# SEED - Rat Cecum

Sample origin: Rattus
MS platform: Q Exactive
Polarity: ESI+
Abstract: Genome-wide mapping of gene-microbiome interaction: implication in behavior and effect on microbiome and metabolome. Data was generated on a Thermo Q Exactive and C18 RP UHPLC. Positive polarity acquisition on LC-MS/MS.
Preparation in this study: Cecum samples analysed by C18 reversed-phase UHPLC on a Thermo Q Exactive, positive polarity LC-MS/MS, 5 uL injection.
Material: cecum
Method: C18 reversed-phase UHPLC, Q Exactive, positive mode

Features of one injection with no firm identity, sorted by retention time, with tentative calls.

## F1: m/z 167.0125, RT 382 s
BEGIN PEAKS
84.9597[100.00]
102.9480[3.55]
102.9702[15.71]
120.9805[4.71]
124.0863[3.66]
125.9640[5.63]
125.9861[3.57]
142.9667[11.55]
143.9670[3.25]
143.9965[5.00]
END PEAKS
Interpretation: Reads as inorganic or metal-containing ion. Confidence 0.80.

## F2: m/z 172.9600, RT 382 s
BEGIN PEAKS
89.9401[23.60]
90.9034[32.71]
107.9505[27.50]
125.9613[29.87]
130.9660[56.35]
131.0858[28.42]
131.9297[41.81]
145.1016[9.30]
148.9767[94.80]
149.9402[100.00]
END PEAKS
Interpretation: Reads as inorganic or metal-containing ion. Confidence 0.80.

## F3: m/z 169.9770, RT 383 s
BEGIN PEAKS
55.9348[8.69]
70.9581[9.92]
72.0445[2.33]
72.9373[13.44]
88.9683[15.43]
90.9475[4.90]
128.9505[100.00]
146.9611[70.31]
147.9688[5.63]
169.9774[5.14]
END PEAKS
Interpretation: Reads as inorganic or metal-containing ion. Confidence 0.80.

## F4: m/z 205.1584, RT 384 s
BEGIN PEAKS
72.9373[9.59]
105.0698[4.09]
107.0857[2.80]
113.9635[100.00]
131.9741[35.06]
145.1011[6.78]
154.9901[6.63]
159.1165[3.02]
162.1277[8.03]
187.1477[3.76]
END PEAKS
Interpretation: Ion formula C14H21O+; adduct and structure open. Some main peaks are unassigned, so the spectrum may be mixed.

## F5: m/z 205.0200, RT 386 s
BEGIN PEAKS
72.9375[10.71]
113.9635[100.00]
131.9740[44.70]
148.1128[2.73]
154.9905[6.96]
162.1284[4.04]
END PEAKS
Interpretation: Reads as inorganic or metal-containing ion. Confidence 0.80.

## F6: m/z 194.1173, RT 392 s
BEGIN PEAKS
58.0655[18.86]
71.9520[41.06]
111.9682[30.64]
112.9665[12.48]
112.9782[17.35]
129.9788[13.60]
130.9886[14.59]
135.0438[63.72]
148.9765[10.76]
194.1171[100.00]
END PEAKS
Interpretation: Ion C11H16NO2+, likely [M]+ of C11H16NO2; structure open.

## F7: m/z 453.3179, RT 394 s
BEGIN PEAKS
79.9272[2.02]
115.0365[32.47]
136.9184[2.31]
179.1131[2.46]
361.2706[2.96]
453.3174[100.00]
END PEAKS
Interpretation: Best ion formula, uncertain: C24H46NaO6+. Confidence 0.52.
Assigned peaks: 115.0365 C3H8NaO3+; 361.2706 C21H38NaO3+; 453.3174 precursor
Ranked candidates for C24H46O6 [M+Na]+: Sorbitan stearate, CCCCCCCCCCCCCCCCCC(=O)OCC(O)C1OCC(O)C1O: 0.34; something else: 0.66

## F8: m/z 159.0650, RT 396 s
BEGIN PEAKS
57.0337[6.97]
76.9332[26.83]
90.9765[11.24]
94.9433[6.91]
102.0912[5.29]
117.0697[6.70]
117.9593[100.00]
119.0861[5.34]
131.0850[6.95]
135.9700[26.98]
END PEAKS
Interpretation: Reads as inorganic or metal-containing ion. A better scan would help confirm this. Confidence 0.78.

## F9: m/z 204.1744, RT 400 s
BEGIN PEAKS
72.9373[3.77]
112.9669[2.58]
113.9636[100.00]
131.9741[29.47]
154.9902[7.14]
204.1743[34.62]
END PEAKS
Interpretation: Best ion formula, uncertain: C14H22N+. This ion alone may not settle the call. Some main peaks are unassigned, so the spectrum may be mixed.

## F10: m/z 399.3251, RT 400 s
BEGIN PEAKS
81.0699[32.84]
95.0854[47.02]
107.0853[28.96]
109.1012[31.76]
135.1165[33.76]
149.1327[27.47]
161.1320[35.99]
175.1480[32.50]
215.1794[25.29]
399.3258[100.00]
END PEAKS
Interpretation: Ion C27H43O2+, likely [M+H-2H2O]+ of C27H46O4; structure open. Confidence 0.72.
Assigned peaks: 81.0699 C6H9+; 95.0854 C7H11+; 107.0853 C8H11+; 109.1012 C8H13+; 135.1165 C10H15+; 149.1327 C11H17+; 161.1320 C12H17+; 175.1480 C13H19+; 215.1794 C16H23+; 399.3258 precursor
Ranked candidates: 3beta,7beta-Dihydroxy-5beta-cholestan-26-oic acid, CC(CCCC(C)C1CCC2C3C(O)CC4CC(O)CCC4(C)C3CCC12C)C(=O)O as [M+H-2H2O]+: 0.20; 3-hydroxy-5-cholestenoic acid, CC(CCCC(C)C1CCC2C3CC=C4CC(O)CCC4(C)C3CCC12C)C(=O)O as [M+H-H2O]+: 0.20; something else: 0.60

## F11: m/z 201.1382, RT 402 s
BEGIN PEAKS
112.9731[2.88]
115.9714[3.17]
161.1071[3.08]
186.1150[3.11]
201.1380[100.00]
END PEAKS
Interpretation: Ion C13H17N2+, likely [M+H]+ of C13H16N2; structure open. Confidence 0.88.
Assigned peaks: 161.1071 C10H13N2+; 186.1150 C12H14N2+•; 201.1380 precursor
Ranked candidates for C13H16N2 [M+H]+: C=CC1=C(C=CC)C(=C)C(=NC=CC)N1: 0.12; 2,4,7,8-tetramethyl-3H-1,5-benzodiazepine, CC1=Nc2cc(C)c(C)cc2N=C(C)C1: 0.03; something else: 0.85

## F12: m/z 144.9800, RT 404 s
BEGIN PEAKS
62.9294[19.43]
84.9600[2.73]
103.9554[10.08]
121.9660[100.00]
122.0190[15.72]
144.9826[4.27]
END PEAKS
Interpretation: Reads as inorganic or metal-containing ion. Confidence 0.80.

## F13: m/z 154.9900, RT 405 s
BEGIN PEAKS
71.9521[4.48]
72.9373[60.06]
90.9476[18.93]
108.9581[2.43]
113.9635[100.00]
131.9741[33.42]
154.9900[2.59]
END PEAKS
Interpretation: Reads as inorganic or metal-containing ion. Confidence 0.80.

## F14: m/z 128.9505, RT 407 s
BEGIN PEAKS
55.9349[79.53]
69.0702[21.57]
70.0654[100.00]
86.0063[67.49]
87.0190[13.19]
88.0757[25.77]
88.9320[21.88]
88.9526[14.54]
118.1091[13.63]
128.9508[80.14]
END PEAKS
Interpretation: Probably not a sample metabolite as such: iron adduct ion, FeC2H3NO2+. A better scan would help confirm this. Confidence 0.95.

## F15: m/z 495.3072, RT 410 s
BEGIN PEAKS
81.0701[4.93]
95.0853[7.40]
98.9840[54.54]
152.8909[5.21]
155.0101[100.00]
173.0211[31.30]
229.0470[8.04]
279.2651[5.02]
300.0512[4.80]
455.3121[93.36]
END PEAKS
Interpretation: A weak lead: LPG O-18:2, C24H47O8P, [M+H]+. Confidence 0.53.
Assigned peaks: 81.0701 C6H9+; 95.0853 C7H11+; 98.9840 H4O4P+; 155.0101 C3H8O5P+; 173.0211 C3H10O6P+; 229.0470 C6H14O7P+
